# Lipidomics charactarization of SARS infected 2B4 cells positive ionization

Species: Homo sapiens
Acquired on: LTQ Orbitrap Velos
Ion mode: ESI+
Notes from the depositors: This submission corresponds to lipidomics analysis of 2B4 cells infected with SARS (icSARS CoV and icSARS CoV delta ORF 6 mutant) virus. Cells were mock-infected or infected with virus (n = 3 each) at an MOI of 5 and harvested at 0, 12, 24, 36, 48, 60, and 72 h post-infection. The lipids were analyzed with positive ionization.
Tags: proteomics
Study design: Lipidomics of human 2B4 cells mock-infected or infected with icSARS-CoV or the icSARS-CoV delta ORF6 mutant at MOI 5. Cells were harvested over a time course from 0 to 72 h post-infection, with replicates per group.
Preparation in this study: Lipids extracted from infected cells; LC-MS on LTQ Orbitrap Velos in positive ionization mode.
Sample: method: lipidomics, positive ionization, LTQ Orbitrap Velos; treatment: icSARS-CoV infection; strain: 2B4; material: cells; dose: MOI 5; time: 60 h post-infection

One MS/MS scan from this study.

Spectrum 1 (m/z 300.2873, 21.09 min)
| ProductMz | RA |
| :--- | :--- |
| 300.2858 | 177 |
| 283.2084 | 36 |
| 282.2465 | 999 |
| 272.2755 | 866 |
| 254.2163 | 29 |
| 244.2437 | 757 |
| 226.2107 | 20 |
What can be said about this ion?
Ion formula probably C18H38NO2+. This scan alone may not settle the call. Some main peaks are unassigned, so the spectrum may be mixed.
